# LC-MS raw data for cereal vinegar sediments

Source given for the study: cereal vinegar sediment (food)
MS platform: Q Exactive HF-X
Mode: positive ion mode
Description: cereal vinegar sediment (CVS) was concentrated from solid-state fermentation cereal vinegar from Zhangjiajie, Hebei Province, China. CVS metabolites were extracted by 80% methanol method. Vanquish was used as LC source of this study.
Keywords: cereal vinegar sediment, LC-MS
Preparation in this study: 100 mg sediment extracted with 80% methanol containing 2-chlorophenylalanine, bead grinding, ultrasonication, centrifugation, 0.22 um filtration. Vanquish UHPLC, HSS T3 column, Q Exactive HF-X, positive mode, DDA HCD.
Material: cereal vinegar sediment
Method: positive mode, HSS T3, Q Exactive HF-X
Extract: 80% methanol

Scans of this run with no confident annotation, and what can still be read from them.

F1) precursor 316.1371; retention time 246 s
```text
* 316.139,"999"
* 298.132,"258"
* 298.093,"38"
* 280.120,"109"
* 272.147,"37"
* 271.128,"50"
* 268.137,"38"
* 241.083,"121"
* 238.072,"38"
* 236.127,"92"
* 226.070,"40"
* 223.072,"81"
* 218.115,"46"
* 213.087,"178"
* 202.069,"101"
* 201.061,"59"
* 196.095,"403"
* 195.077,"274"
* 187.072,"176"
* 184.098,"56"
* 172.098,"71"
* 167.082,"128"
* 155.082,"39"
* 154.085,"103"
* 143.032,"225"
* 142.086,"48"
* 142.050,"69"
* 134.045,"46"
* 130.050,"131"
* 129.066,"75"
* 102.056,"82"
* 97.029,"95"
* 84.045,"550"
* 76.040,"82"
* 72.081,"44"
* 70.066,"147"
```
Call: Losses from the precursor: C6H10O5 to 154.085. Low-mass fragments fit 172.098 C8H14NO3+, 167.082 C8H11N2O2+, 155.082 C7H11N2O2+, 130.050 C5H8NO3+, 129.066 C5H9N2O2+, 102.056 C4H8NO2+, 97.029 C5H5O2+, 84.045 C4H6NO+, 76.040 C2H6NO2+, 72.081 C4H10N+, 70.066 C4H8N+. No formula scored well. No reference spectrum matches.

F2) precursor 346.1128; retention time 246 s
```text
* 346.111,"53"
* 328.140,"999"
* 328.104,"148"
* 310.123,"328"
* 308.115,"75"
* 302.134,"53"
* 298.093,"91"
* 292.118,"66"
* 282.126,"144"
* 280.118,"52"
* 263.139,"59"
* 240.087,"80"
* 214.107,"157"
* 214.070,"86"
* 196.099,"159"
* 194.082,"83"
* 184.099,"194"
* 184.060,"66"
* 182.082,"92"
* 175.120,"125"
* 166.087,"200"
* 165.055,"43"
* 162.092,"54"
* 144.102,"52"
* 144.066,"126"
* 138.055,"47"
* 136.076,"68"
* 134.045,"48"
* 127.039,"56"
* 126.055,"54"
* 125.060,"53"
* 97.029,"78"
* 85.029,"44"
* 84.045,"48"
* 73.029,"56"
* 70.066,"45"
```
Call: Losses from the precursor: H2O to 328.104. Low-mass fragments fit 144.102 C7H14NO2+, 144.066 C6H10NO3+, 126.055 C6H8NO2+, 97.029 C5H5O2+, 73.029 C3H5O2+. No formula scored well. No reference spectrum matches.

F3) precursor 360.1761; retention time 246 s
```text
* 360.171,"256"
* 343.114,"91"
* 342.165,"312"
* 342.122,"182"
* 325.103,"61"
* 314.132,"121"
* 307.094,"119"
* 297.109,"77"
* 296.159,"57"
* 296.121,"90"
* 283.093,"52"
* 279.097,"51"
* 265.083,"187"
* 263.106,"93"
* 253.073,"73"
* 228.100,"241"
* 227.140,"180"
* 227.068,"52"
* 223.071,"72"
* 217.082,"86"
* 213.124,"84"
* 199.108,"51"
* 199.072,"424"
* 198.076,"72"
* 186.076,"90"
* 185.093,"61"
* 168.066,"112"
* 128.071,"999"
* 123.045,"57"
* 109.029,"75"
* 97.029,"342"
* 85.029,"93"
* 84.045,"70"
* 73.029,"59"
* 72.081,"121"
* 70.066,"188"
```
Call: Low-mass fragments fit 128.071 C6H10NO2+, 123.045 C7H7O2+, 109.029 C6H5O2+, 97.029 C5H5O2+, 85.029 C4H5O2+, 84.045 C4H6NO+, 73.029 C3H5O2+, 72.081 C4H10N+, 70.066 C4H8N+. No formula scored well. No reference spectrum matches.

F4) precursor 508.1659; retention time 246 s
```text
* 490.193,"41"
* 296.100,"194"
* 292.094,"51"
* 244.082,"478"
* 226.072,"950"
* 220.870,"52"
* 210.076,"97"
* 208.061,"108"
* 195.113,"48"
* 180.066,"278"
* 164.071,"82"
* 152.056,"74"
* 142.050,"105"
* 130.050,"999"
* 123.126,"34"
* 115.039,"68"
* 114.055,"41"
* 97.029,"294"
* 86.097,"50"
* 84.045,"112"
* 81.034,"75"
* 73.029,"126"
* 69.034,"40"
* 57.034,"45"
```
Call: Best ion formula, uncertain: C20H30NO14+. (p = 0.55).
Annotated peaks: m/z 57.034 C3H5O+; m/z 73.029 C3H5O2+; m/z 81.034 C5H5O+; m/z 84.045 C4H6NO+; m/z 86.097 C5H12N+; m/z 97.029 C5H5O2+; m/z 114.055 C5H8NO2+; m/z 115.039 C5H7O3+; m/z 130.050 C5H8NO3+; m/z 142.050 C6H8NO3+; m/z 152.056 C4H10NO5+; m/z 164.071 C9H10NO2+; m/z 180.066 C9H10NO3+; m/z 208.061 C10H10NO4+; m/z 226.072 C10H12NO5+; m/z 244.082 C10H14NO6+

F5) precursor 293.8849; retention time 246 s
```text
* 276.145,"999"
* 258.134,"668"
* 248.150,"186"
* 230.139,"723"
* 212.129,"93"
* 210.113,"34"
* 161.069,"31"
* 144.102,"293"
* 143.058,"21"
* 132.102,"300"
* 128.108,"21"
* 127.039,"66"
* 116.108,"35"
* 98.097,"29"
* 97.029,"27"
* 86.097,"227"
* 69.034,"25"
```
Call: Low-mass fragments fit 86.097 C5H12N+. No formula scored well. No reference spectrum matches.

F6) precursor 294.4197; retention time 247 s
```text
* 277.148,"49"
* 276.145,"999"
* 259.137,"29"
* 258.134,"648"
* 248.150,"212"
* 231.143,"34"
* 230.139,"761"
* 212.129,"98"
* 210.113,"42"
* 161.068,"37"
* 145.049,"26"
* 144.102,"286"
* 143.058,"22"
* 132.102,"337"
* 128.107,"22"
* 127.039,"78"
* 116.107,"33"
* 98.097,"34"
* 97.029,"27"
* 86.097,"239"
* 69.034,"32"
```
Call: Low-mass fragments fit 86.097 C5H12N+. No formula scored well. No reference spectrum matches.

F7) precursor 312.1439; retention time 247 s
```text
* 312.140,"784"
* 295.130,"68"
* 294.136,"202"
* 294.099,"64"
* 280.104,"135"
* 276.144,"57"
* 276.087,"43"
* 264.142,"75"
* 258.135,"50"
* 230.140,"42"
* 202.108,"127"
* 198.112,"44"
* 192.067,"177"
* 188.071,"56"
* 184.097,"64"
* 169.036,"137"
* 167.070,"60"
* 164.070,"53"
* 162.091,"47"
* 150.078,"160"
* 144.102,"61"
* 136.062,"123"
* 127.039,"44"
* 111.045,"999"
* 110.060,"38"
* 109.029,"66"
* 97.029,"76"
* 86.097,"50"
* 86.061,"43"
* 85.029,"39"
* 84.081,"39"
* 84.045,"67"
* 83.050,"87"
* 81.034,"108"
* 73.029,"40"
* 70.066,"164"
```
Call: Tentative formulas, best first: C15H22NO6+, score 0.90. If right, neutral C15H21NO6, [M+H]+. Under C15H22NO6+: peaks explained: 258.135 C12H20NO5+, 230.140 C11H20NO4+, 202.108 C9H16NO4+, 198.112 C10H16NO3+, 192.067 C10H10NO3+, 184.097 C9H14NO3+, 164.070 C9H10NO2+, 144.102 C7H14NO2+, 127.039 C6H7O3+, 111.045 C6H7O2+, 109.029 C6H5O2+, 97.029 C5H5O2+, 86.097 C5H12N+, 86.061 C4H8NO+, 84.045 C4H6NO+, 83.050 C5H7O+, 81.034 C5H5O+, 73.029 C3H5O2+, 70.066 C4H8N+. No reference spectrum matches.

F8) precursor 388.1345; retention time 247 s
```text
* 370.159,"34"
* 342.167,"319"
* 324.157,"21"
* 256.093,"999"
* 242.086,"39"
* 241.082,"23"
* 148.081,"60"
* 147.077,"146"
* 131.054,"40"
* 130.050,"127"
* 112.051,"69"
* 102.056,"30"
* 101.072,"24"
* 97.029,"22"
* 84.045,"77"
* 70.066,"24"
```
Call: Losses from the precursor: C5H8O4 to 256.093. Low-mass fragments fit 147.077 C5H11N2O3+, 130.050 C5H8NO3+, 112.051 C4H6N3O+, 84.045 C4H6NO+. No formula scored well. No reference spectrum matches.

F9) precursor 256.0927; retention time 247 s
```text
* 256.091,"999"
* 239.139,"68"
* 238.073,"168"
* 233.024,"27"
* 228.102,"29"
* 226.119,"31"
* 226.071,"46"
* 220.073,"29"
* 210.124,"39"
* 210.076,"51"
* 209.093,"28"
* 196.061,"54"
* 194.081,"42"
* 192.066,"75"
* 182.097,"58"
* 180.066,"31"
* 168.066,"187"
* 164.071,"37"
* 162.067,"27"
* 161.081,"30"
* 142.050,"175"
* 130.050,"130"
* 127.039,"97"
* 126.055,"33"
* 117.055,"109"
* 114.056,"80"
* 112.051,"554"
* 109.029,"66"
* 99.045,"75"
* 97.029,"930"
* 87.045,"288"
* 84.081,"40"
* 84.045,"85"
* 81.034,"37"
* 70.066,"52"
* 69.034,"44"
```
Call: Tentative formulas, best first: C10H14N3O5+, score 0.73. Under C10H14N3O5+: fragments: 196.061 C9H10NO4+, 168.066 C8H10NO3+, 142.050 C6H8NO3+, 130.050 C5H8NO3+, 127.039 C6H7O3+, 117.055 C5H9O3+, 112.051 C4H6N3O+, 109.029 C6H5O2+, 99.045 C5H7O2+, 97.029 C5H5O2+, 87.045 C4H7O2+, 84.081 C5H10N+, 84.045 C4H6NO+, 81.034 C5H5O+, 70.066 C4H8N+, 69.034 C4H5O+. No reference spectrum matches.

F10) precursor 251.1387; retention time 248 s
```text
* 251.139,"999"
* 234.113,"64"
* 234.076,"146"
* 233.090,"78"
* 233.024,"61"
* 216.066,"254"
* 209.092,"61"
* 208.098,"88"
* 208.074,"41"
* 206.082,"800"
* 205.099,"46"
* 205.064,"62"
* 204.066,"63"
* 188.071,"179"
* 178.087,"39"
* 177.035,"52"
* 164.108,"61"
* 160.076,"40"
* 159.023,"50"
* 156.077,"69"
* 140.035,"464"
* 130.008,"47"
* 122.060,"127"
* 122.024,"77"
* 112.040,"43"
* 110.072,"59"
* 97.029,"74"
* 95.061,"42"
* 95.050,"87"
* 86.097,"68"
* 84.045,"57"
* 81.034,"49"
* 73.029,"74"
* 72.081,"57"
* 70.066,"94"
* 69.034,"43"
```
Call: Best ion formula, uncertain: C13H19N2O3+. (p = 0.72).
Annotated peaks: m/z 69.034 C4H5O+; m/z 70.066 C4H8N+; m/z 72.081 C4H10N+; m/z 73.029 C3H5O2+; m/z 81.034 C5H5O+; m/z 84.045 C4H6NO+; m/z 86.097 C5H12N+; m/z 95.050 C6H7O+; m/z 95.061 C5H7N2+; m/z 97.029 C5H5O2+; m/z 112.040 C5H6NO2+; m/z 122.024 C6H4NO2+; m/z 122.060 C7H8NO+; m/z 140.035 C6H6NO3+; m/z 160.076 C10H10NO+; m/z 164.108 C10H14NO+; m/z 178.087 C10H12NO2+; m/z 188.071 C11H10NO2+; m/z 205.099 C11H13N2O2+; m/z 206.082 C11H12NO3+; m/z 208.098 C11H14NO3+; m/z 209.092 C10H13N2O3+; m/z 234.113 C13H16NO3+; m/z 251.139 C13H19N2O3+ (precursor)

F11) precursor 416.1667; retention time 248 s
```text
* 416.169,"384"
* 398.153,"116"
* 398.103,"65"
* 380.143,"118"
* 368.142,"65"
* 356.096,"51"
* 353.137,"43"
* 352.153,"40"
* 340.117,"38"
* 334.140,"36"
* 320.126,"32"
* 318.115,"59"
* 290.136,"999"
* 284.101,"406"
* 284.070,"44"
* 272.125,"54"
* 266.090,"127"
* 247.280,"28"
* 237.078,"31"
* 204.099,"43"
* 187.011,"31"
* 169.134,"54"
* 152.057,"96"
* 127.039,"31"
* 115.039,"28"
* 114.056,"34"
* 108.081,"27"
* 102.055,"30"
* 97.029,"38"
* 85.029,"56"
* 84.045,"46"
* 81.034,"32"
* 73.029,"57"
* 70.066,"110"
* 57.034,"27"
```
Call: Low-mass fragments fit 169.134 C9H17N2O+, 85.029 C4H5O2+, 73.029 C3H5O2+, 70.066 C4H8N+. No formula scored well. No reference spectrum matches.

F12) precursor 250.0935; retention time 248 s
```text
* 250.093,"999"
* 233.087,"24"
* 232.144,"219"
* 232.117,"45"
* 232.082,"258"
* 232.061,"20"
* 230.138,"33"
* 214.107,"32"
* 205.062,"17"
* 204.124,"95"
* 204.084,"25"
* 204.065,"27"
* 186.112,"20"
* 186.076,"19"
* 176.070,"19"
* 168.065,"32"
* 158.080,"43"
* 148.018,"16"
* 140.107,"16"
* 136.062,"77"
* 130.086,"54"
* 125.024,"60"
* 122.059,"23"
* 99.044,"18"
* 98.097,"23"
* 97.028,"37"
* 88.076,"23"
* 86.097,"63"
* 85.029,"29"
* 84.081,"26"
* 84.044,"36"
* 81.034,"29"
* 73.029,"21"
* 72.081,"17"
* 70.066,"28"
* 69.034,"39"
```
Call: Low-mass fragments fit 99.044 C5H7O2+, 88.076 C4H10NO+, 86.097 C5H12N+, 85.029 C4H5O2+, 84.081 C5H10N+, 84.044 C4H6NO+, 81.034 C5H5O+, 73.029 C3H5O2+, 72.081 C4H10N+, 70.066 C4H8N+, 69.034 C4H5O+. No formula scored well. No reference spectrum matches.

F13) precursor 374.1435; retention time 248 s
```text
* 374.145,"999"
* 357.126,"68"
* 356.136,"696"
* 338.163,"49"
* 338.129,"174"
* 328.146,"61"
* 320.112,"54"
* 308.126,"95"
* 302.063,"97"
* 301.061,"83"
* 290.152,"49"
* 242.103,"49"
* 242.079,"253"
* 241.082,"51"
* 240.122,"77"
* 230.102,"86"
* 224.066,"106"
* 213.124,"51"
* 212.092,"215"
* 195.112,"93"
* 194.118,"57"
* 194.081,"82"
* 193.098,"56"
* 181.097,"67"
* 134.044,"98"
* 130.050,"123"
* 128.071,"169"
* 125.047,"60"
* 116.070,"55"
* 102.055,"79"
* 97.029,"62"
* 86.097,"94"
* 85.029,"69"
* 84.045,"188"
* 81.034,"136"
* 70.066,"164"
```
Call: Losses from the precursor: H2O to 356.136, C6H10O5 to 212.092, C6H12O6 to 194.081. Low-mass fragments fit 128.071 C6H10NO2+, 102.055 C4H8NO2+, 97.029 C5H5O2+, 86.097 C5H12N+, 85.029 C4H5O2+, 84.045 C4H6NO+, 81.034 C5H5O+, 70.066 C4H8N+. No formula scored well. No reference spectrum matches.

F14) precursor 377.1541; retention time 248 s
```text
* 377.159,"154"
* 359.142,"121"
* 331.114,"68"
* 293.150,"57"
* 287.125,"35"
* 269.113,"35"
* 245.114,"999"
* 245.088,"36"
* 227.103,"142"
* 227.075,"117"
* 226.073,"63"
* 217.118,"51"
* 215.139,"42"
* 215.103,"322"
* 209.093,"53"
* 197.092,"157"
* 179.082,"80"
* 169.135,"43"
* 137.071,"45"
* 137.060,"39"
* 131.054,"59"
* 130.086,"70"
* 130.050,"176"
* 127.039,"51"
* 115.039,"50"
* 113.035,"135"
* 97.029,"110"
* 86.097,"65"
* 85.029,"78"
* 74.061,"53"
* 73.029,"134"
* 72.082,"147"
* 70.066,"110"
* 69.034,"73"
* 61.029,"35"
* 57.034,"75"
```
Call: C15H25N2O9+; most likely C15H24N2O9 as [M+H]+. No structure assigned. (p = 0.89).
Annotated peaks: m/z 57.034 C3H5O+; m/z 69.034 C4H5O+; m/z 70.066 C4H8N+; m/z 72.082 C4H10N+; m/z 73.029 C3H5O2+; m/z 74.061 C3H8NO+; m/z 85.029 C4H5O2+; m/z 86.097 C5H12N+; m/z 97.029 C5H5O2+; m/z 113.035 C4H5N2O2+; m/z 115.039 C5H7O3+; m/z 127.039 C6H7O3+; m/z 130.050 C5H8NO3+; m/z 130.086 C6H12NO2+; m/z 137.071 C7H9N2O+; m/z 169.135 C9H17N2O+; m/z 179.082 C9H11N2O2+; m/z 197.092 C9H13N2O3+; m/z 209.093 C10H13N2O3+; m/z 215.103 C9H15N2O4+; m/z 226.073 C10H12NO5+; m/z 227.103 C10H15N2O4+; m/z 245.114 C10H17N2O5+; m/z 331.114 C13H19N2O8+; m/z 377.159 C15H25N2O9+ (precursor)

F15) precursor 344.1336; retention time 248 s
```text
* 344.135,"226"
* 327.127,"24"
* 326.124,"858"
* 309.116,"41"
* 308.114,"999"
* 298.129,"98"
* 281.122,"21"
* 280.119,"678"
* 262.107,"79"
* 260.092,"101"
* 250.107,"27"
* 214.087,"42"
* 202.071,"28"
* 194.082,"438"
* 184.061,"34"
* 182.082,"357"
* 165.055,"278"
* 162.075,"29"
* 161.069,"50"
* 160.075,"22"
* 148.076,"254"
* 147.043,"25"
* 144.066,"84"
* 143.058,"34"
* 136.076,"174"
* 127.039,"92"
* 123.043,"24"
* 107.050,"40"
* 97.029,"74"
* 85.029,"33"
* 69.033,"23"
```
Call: Likely N-Fructosyl tyrosine, O=C(O)C(Cc1ccc(O)cc1)NCC1(O)OC(CO)C(O)C1O or a close isomer (C15H21NO8, [M+H]+). Likely class: Carboxylic acids and derivatives. (p = 0.86).
Annotated peaks: m/z 97.029 C5H5O2+; m/z 127.039 C6H7O3+; m/z 136.076 C8H10NO+; m/z 144.066 C6H10NO3+; m/z 148.076 C9H10NO+; m/z 165.055 C9H9O3+; m/z 182.082 C9H12NO3+; m/z 194.082 C10H12NO3+; m/z 214.087 C13H12NO2+; m/z 260.092 C14H14NO4+; m/z 280.119 C14H18NO5+; m/z 298.129 C14H20NO6+; m/z 308.114 C15H18NO6+; m/z 326.124 C15H20NO7+; m/z 344.135 C15H22NO8+ (precursor)
Possible structures for C15H21NO8 [M+H]+ (probability): N-Fructosyl tyrosine, O=C(O)C(Cc1ccc(O)cc1)NCC1(O)OC(CO)C(O)C1O: 26%; N-(1-deoxy-fructopyranos-1-yl)-tyrosine betaine, O=C(O)C(Cc1ccc(O)cc1)NCC1(O)OCC(O)C(O)C1O: 15%; O=C(O)C(Cc1ccc(O)cc1)NCC(=O)C(O)C(O)C(O)CO: 3%; other: 56%
